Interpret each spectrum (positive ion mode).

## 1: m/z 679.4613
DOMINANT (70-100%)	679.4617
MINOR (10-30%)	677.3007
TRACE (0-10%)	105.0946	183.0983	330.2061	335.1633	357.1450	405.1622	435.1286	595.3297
Tentative composition C33H68NaO12+. Another ion of the same compound would help confirm this. Retention time: 5.3 min.

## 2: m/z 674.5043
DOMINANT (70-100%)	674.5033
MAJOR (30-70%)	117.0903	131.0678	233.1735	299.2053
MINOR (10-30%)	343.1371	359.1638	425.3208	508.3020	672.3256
The ion is C33H72NO12+. A better scan would help confirm this. Retention time: 5.3 min.

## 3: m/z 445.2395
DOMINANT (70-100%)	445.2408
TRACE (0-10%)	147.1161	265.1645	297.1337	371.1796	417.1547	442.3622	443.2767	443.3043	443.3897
Tentative composition C20H38NaO9+. A better scan would help confirm this. Retention time: 4.9 min.

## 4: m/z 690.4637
DOMINANT (70-100%)	171.1372 [C10H19O2+]	690.4633 [C32H68NO14+ precursor]
MINOR (10-30%)	133.0852 [C6H13O3+]	673.4396 [C32H65O14+]
TRACE (0-10%)	89.0593 [C4H9O2+]	172.1394	177.1104	397.2361	674.4415
[M+NH4]+ of C32H64O14, probably CCCCCCCC(=O)OCCOCCOCCOCCOCCOCCOCCOCCOCCOCCOCCOCCO. Estimated probability 0.76. Retention time: 5.0 min.
Candidates for C32H64O14 [M+NH4]+, with the chance of each: CCCCCCCC(=O)OCCOCCOCCOCCOCCOCCOCCOCCOCCOCCOCCOCCO, p=76%; other, p=24%

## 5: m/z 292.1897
DOMINANT (70-100%)	137.0585 [C8H9O2+]	292.1919 [C17H26NO3+ precursor]
MINOR (10-30%)	114.1281 [C7H16N+]	156.1365	223.0944	290.2728
TRACE (0-10%)	84.9585	145.0226	149.1283	227.1101
Tentative composition C17H26NO3+. Likely class: Phenols. Estimated probability 0.63. Retention time: 5.0 min.
Candidates, with the chance of each: N-[(4-hydroxy-3-methoxyphenyl)methyl]non-6-enamide, CCC=CCCCCC(=O)NCc1ccc(O)c(OC)c1 as [M+H]+, p=19%; Norcapsaicin, COc1cc(CNC(=O)CCCC=CC(C)C)ccc1O as [M+H]+, p=10%; N-[(4-hydroxy-3-methoxyphenyl)methyl]non-8-enamide, C=CCCCCCCC(=O)NCc1ccc(O)c(OC)c1 as [M+H]+ (in silico), p=3%; 9-hydroxy-N-[(4-hydroxy-3-methoxyphenyl)methyl]nonanamide, COc1cc(CNC(=O)CCCCCCCCO)ccc1O as [M+H-H2O]+, p=3%; other, p=65%

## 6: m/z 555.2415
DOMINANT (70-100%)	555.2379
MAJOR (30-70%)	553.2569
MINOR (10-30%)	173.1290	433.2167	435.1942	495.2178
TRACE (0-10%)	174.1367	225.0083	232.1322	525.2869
Tentative composition C25H40NaO12+. A better scan would help confirm this. Retention time: 5.1 min.

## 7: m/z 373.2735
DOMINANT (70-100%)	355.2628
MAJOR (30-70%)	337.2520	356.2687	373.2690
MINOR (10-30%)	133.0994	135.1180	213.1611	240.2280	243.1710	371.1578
Losses from the precursor: H2O to 355.2628, 2 H2O to 337.2520. Ranked ion formulas (unconfirmed): C24H37O3+, score 0.94. Under C24H37O3+: peaks explained: 355.2628 C24H35O2+, 337.2520 C24H33O+. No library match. Retention time: 5.4 min.

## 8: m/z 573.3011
DOMINANT (70-100%)	313.2733 [C19H37O3+]
MAJOR (30-70%)	314.2772	555.2997
MINOR (10-30%)	83.0860 [C6H11+]	89.0579	149.1321 [C11H17+]	155.0105 [C3H8O5P+]	275.1201	499.2863	570.3220
Tentatively the lipid LPI 16:0 (C25H49O12P, [M+H]+). Estimated probability 0.58. Retention time: 5.5 min.

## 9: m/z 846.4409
DOMINANT (70-100%)	119.0847 [C9H11+]	415.2126 [C24H31O6+]
MAJOR (30-70%)	432.2345
MINOR (10-30%)	135.0793 [C9H11O+]	281.1370 [C15H21O5+]	416.2166	433.2404	437.1903 [C33H25O+]
TRACE (0-10%)	120.0881	147.0647 [C6H11O4+]
Tentative composition C48H64NO12+. Another ion of the same compound would help confirm this. Estimated probability 0.70. Retention time: 5.2 min.

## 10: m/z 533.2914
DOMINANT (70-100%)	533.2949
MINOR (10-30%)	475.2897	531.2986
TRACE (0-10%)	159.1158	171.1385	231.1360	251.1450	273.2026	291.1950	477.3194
Tentative composition C24H46NaO11+. A better scan would help confirm this. Retention time: 5.0 min.

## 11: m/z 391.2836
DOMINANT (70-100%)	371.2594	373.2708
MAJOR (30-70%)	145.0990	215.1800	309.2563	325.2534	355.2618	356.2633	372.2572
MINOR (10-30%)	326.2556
The ion is C24H39O4+. A better scan would help confirm this. Retention time: 5.0 min.

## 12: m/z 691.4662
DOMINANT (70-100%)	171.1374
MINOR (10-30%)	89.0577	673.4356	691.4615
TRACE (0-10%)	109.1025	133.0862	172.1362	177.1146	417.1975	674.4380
[M+NH4]+ of C32H64O14, probably CCCCCCCC(=O)OCCOCCOCCOCCOCCOCCOCCOCCOCCOCCOCCOCCO. What was isolated is the M+1 isotope of that ion. Estimated probability 0.71. Retention time: 5.0 min.

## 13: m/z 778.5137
DOMINANT (70-100%)	171.1369 [C10H19O2+]	778.5182 [C36H76NO16+ precursor]
MINOR (10-30%)	89.0586 [C4H9O2+]	133.0862 [C6H13O3+]	761.4917 [C36H73O16+]
TRACE (0-10%)	87.0436 [C4H7O2+]	127.1140	172.1375	177.1199	762.4987
Tentatively CCCCCCCC(=O)OCCOCCOCCOCCOCCOCCOCCOCCOCCOCCOCCOCCOCCOCCO (C36H72O16, [M+NH4]+). Likely class: Fatty Acyls. Estimated probability 0.66. Retention time: 5.0 min.
Candidates for C36H72O16 [M+NH4]+, with the chance of each: CCCCCCCC(=O)OCCOCCOCCOCCOCCOCCOCCOCCOCCOCCOCCOCCOCCOCCO, p=66%; CCCCC(CC)C(=O)OCCOCCOCCOCCOCCOCCOCCOCCOCCOCCOCCOCCOCCOCCO, p=4%; other, p=30%

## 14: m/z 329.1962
DOMINANT (70-100%)	149.1318 [C11H17+]
MINOR (10-30%)	107.0852 [C8H11+]	121.0991	150.1348
TRACE (0-10%)	85.0637 [C5H9O+]	93.0678	117.0691	147.1158	209.1491	269.1741 [C15H25O4+]
Likely formula C17H28O6 ([M+H]+, ion C17H29O6+). A better scan would help confirm this. Estimated probability 0.73. Retention time: 5.2 min.

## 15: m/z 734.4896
DOMINANT (70-100%)	171.1377 [C10H19O2+]	734.4916 [C34H72NO15+ precursor]
MINOR (10-30%)	717.4586 [C34H69O15+]
TRACE (0-10%)	87.0436 [C4H7O2+]	89.0590 [C4H9O2+]	133.0852 [C6H13O3+]	172.1401	221.1334	343.1288	718.4745
[M+NH4]+ of C34H68O15, probably CCCCCCCC(=O)OCCOCCOCCOCCOCCOCCOCCOCCOCCOCCOCCOCCOCCO. Likely class: Fatty Acyls. Estimated probability 0.71. Retention time: 5.0 min.
Candidates for C34H68O15 [M+NH4]+, with the chance of each: CCCCCCCC(=O)OCCOCCOCCOCCOCCOCCOCCOCCOCCOCCOCCOCCOCCO, p=71%; CCCCC(CC)C(=O)OCCOCCOCCOCCOCCOCCOCCOCCOCCOCCOCCOCCOCCO, p=4%; other, p=25%

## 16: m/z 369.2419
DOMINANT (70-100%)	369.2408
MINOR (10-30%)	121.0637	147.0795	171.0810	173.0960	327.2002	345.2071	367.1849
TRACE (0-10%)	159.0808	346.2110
Tentative composition C24H33O3+. Retention time: 5.5 min.

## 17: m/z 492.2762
DOMINANT (70-100%)	175.1479 [C13H19+]
MAJOR (30-70%)	415.2334 [C24H33NO5+•]
MINOR (10-30%)	133.1020	159.1181	176.1511	417.2356	419.1737	426.1388
TRACE (0-10%)	119.0840	233.1949
Tentative composition C27H42NO5S+. A better scan would help confirm this. Estimated probability 0.65. Retention time: 5.4 min.

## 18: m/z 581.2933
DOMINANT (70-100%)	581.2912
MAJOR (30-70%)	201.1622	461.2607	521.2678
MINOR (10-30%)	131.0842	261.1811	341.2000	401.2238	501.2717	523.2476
Tentative composition C28H46NaO11+. A better scan would help confirm this. Retention time: 5.5 min.

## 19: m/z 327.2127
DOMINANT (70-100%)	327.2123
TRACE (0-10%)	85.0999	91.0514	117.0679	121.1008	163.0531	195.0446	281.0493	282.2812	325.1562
The ion is C16H32NaO5+. Another ion of the same compound would help confirm this. Retention time: 5.6 min.

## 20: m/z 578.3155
DOMINANT (70-100%)	501.2656 [C25H41O10+]
MAJOR (30-70%)	131.0858 [C10H11+]	145.1031	201.1630 [C15H21+]	259.2043 [C18H27O+]	261.1851 [C17H25O2+]	439.2685 [C24H39O7+]	499.2903 [C26H43O9+]	521.2680	575.3834
Tentative composition C27H48NO12+. A better scan would help confirm this. Estimated probability 0.87. Retention time: 5.5 min.

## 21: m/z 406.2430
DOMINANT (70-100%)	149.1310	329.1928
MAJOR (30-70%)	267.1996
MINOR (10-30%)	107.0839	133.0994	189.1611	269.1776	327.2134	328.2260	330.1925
Tentative composition C19H36NO8+. A better scan would help confirm this. Retention time: 5.2 min.

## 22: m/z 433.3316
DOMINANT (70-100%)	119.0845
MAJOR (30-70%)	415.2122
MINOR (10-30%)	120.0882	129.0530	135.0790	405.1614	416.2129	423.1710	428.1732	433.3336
The ion is C27H45O4+. A better scan would help confirm this. Retention time: 5.2 min.

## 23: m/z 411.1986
DOMINANT (70-100%)	411.1973 [C19H32NaO8+ precursor]
MINOR (10-30%)	119.0842 [C9H11+]	149.1298	351.1772 [C17H28NaO6+]	409.2190
TRACE (0-10%)	107.0827	133.1015 [C10H13+]	231.1726	291.1568	405.1634
Tentative composition C19H32NaO8+. Estimated probability 0.60. Retention time: 5.2 min.

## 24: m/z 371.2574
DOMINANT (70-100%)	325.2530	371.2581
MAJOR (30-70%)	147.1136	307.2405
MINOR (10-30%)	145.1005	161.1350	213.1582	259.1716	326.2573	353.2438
The ion is C24H35O3+. A better scan would help confirm this. Retention time: 5.1 min.

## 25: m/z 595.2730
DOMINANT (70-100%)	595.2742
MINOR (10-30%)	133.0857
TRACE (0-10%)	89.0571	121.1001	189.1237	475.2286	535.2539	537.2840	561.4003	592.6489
Tentative composition C28H44NaO12+. A better scan would help confirm this. Retention time: 5.5 min.

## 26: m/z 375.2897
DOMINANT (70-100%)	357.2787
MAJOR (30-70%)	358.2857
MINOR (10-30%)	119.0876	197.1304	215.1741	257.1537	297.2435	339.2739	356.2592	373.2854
The ion is C24H39O3+. Retention time: 5.4 min.

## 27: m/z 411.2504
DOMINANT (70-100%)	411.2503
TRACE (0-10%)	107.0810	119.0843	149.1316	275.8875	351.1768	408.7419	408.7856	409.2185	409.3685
Tentative composition C24H36NaO4+. A better scan would help confirm this. Retention time: 5.1 min.

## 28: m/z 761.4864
DOMINANT (70-100%)	171.1371 [C10H19O2+]
MINOR (10-30%)	133.0859 [C6H13O3+]	172.1402	458.2247	585.1553	761.4946 [C36H73O16+ precursor]
TRACE (0-10%)	199.1309	303.2194	445.2298 [C18H37O12+]	463.2343
Tentative composition C36H73O16+. Estimated probability 0.61. Retention time: 5.0 min.
Candidates for C36H72O16 [M+H]+, with the chance of each: CCCCC(CC)C(=O)OCCOCCOCCOCCOCCOCCOCCOCCOCCOCCOCCOCCOCCOCCO, p=14%; CCCCCCCC(=O)OCCOCCOCCOCCOCCOCCOCCOCCOCCOCCOCCOCCOCCOCCO, p=7%; other, p=79%

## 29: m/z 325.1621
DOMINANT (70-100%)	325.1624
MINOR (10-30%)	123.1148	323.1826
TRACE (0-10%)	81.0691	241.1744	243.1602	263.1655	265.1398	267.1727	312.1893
Tentative composition C15H26NaO6+. Retention time: 5.0 min.

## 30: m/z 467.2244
DOMINANT (70-100%)	171.1376 [C10H19O2+]
MINOR (10-30%)	453.3067	467.2254 [C22H36NaO9+ precursor]
TRACE (0-10%)	133.0887	147.1165 [C11H15+]	172.1452	206.1655	407.1926	447.1647	465.2758
Tentative composition C22H36NaO9+. A better scan would help confirm this. Estimated probability 0.69. Retention time: 4.9 min.

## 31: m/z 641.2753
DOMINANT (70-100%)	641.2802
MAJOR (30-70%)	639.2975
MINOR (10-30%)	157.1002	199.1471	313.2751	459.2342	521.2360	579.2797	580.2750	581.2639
Low-mass fragments fit 157.1002 C12H13+. Formula: undetermined. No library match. Retention time: 5.3 min.

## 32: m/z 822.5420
DOMINANT (70-100%)	171.1369 [C10H19O2+]
MAJOR (30-70%)	822.5414 [C38H80NO17+ precursor]
MINOR (10-30%)	172.1359
TRACE (0-10%)	89.0573	133.0833	351.1099	523.2568 [C20H43O15+]	805.5175 [C38H77O17+]	810.4810	821.0359
Tentatively CCCCCCCC(=O)OCCOCCOCCOCCOCCOCCOCCOCCOCCOCCOCCOCCOCCOCCOCCO (C38H76O17, [M+NH4]+). A better scan would help confirm this. Estimated probability 0.60. Retention time: 5.1 min.
Candidates for C38H76O17 [M+NH4]+, with the chance of each: CCCCCCCC(=O)OCCOCCOCCOCCOCCOCCOCCOCCOCCOCCOCCOCCOCCOCCOCCO, p=60%; CCCCC(CC)C(=O)OCCOCCOCCOCCOCCOCCOCCOCCOCCOCCOCCOCCOCCOCCOCCO, p=3%; other, p=37%

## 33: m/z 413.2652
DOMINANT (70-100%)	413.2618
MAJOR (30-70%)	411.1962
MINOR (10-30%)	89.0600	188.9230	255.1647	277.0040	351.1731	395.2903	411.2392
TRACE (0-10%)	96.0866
Low-mass fragments fit 89.0600 C4H9O2+. Formula: undetermined. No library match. Retention time: 5.1 min.

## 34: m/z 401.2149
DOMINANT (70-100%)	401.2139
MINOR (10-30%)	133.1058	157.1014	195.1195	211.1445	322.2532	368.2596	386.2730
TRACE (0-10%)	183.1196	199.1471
The ion is C18H34NaO8+. A better scan would help confirm this. Retention time: 4.9 min.

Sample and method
Source: Homo sapiens
Mass spectrometer: maXis
Study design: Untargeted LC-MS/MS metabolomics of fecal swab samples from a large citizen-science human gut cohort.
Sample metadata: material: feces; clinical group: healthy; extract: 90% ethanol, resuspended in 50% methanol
Title: AmericanGut3K dataset
Tags: Fecal
